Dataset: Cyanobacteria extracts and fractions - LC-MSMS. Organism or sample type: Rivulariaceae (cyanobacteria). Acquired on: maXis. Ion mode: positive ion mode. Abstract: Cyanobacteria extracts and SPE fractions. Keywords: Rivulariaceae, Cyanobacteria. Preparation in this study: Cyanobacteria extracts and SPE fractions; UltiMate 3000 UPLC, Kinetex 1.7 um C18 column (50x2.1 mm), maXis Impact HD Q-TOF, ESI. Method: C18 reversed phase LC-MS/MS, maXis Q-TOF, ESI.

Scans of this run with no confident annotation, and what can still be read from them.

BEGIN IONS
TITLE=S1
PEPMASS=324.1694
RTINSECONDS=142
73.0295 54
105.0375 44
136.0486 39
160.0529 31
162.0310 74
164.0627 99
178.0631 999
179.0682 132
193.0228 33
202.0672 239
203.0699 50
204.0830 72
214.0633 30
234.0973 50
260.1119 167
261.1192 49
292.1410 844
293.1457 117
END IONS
Precursor loses CH4O to 292.1410. Small ions: 73.0295 C3H5O2+. Formula: undetermined. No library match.

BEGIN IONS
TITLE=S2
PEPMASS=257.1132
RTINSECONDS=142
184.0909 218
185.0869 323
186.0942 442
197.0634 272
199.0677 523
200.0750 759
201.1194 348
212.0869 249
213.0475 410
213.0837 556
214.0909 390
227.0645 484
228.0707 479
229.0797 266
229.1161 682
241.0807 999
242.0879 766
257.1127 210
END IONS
Precursor loses CO to 229.1161, C2H4 to 229.0797. Formula: undetermined. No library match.

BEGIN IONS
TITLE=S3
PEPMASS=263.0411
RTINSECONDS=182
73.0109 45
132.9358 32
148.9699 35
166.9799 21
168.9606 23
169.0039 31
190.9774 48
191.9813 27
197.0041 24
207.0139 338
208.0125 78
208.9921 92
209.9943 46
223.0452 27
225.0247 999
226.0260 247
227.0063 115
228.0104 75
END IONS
Probably not a sample metabolite as such: iron adduct ion, FeC9H19O3S+. (p = 0.60)

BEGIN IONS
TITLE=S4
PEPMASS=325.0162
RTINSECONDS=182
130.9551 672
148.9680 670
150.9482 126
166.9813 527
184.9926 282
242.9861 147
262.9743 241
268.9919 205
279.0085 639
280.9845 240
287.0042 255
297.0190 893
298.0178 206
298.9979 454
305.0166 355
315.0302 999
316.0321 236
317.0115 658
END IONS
Precursor loses CO to 297.0190, CH2O2 to 279.0085. Formula: undetermined. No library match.

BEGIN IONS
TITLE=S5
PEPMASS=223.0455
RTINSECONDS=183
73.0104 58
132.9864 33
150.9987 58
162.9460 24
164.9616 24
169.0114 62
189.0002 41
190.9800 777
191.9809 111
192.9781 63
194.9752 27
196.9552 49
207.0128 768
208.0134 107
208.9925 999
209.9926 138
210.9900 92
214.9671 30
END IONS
Likely inorganic or metal-containing ion. A better scan would help confirm this. (p = 0.77)

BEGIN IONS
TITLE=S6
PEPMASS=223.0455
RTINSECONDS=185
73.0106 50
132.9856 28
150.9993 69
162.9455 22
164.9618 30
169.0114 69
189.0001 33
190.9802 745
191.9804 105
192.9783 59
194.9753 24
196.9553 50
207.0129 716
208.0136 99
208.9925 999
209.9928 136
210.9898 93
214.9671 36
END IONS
Likely inorganic or metal-containing ion. A better scan would help confirm this. (p = 0.77)

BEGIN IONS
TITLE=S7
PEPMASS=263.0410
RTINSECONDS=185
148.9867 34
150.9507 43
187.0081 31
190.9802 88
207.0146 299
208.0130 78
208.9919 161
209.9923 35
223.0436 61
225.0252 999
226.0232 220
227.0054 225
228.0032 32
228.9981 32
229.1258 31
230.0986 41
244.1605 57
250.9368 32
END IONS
Probably not a sample metabolite as such: iron adduct ion, FeC9H19O3S+. (p = 0.60)

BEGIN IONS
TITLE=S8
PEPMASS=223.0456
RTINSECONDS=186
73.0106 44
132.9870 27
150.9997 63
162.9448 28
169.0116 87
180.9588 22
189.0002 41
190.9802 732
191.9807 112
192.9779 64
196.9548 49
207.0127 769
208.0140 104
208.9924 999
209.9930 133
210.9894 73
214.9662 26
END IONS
Likely inorganic or metal-containing ion. A better scan would help confirm this. (p = 0.77)

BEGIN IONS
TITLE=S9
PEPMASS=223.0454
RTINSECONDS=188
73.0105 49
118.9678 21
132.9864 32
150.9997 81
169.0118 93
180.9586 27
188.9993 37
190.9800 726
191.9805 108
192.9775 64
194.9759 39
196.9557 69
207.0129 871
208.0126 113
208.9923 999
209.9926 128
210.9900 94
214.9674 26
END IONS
Likely inorganic or metal-containing ion. A better scan would help confirm this. (p = 0.78)

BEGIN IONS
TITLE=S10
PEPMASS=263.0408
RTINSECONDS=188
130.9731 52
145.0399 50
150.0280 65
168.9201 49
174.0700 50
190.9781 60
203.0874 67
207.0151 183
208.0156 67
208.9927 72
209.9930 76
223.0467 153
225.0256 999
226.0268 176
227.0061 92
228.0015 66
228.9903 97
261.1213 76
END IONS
Probably not a sample metabolite as such: iron adduct ion, FeC9H19O3S+. (p = 0.60)

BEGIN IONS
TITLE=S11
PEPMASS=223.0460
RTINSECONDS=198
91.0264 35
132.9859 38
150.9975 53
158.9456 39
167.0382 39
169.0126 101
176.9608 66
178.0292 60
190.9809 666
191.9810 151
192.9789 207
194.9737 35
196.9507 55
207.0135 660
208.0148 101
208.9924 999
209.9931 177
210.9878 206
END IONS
Likely inorganic or metal-containing ion. A better scan would help confirm this. (p = 0.72)

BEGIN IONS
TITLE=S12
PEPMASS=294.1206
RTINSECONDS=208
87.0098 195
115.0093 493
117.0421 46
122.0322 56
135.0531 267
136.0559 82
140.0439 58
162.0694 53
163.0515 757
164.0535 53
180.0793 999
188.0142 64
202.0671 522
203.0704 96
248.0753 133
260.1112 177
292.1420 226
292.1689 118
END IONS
Precursor loses C2H6O to 248.0753. Small ions: 140.0439 C5H6N3O2+. Formula: undetermined. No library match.

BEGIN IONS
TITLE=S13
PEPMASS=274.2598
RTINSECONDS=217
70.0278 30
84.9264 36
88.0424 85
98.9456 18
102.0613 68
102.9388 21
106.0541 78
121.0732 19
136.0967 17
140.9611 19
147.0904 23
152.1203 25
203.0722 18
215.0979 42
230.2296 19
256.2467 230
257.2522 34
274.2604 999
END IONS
Precursor loses H2O to 256.2467. Small ions: 70.0278 C3H4NO+. Formula: undetermined. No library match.

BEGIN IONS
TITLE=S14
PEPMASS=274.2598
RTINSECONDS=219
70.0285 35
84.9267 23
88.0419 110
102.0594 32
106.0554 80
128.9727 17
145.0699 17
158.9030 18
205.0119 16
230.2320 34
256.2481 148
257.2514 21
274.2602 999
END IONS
Precursor loses H2O to 256.2481. Small ions: 70.0285 C3H4NO+. Formula: undetermined. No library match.

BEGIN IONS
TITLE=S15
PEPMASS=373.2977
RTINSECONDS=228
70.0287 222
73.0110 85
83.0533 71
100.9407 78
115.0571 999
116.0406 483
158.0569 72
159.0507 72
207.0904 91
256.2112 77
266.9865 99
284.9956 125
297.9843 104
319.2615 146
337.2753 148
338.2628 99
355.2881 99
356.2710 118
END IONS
Precursor loses 2 H2O to 337.2753, 3 H2O to 319.2615. Small ions: 70.0287 C3H4NO+. Formula: undetermined. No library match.

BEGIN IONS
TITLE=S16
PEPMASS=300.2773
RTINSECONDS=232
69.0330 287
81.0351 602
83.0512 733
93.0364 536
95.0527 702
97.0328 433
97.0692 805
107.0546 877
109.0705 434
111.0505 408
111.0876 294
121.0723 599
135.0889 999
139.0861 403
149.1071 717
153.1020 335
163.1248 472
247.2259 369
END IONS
Formula: undetermined. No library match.

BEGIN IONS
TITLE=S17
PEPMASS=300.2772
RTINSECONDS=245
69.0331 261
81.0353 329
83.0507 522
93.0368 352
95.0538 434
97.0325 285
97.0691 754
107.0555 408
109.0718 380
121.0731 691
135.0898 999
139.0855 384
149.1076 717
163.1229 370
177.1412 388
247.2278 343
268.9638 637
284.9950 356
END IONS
Formula: undetermined. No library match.

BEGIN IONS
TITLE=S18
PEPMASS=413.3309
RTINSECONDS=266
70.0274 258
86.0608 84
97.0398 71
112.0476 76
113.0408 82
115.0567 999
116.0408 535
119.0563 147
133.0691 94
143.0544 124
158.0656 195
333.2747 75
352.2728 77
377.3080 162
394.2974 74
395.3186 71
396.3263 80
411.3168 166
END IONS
Precursor loses 2 H2O to 377.3080. Small ions: 97.0398 C4H5N2O+, 86.0608 C4H8NO+, 70.0274 C3H4NO+. Formula: undetermined. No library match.

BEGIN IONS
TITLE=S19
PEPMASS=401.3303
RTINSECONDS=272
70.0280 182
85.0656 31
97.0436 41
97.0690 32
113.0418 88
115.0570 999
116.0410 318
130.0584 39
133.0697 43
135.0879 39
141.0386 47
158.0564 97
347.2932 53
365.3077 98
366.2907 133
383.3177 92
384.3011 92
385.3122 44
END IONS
Precursor loses H2O + NH3 to 366.2907. Small ions: 70.0280 C3H4NO+. Formula: undetermined. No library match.

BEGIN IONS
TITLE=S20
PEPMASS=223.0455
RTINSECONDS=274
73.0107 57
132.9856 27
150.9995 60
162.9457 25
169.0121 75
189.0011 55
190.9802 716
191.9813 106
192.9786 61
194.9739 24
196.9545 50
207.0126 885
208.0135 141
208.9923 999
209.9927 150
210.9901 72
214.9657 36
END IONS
Likely inorganic or metal-containing ion. A better scan would help confirm this. (p = 0.71)

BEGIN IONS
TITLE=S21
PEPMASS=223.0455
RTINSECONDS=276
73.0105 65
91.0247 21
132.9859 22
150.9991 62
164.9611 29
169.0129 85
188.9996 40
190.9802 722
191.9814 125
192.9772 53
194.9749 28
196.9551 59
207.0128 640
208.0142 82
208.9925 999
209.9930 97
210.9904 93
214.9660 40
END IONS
Likely inorganic or metal-containing ion. A better scan would help confirm this. (p = 0.77)

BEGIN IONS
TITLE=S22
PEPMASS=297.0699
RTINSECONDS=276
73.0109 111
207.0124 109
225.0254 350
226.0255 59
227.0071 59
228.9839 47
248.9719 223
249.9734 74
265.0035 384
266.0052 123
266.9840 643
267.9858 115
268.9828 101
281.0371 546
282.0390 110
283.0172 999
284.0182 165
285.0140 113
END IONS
Likely metal adduct ion. (p = 0.70)

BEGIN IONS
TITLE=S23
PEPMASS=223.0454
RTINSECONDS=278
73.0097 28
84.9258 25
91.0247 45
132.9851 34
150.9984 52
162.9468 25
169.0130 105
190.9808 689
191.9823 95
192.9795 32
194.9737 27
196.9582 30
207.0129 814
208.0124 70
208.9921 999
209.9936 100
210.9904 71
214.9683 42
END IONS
Likely inorganic or metal-containing ion. A better scan would help confirm this. (p = 0.78)

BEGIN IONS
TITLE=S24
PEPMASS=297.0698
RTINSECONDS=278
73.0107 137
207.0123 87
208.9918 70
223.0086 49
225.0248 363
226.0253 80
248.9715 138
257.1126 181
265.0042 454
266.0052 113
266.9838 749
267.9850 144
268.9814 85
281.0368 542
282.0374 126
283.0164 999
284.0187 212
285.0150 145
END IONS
Likely metal adduct ion. (p = 0.70)

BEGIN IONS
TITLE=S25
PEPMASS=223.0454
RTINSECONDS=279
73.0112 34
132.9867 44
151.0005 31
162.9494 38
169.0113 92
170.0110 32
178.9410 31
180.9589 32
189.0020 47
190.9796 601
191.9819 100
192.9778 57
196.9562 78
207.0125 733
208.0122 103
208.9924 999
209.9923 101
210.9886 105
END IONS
Likely inorganic or metal-containing ion. A better scan would help confirm this. (p = 0.78)
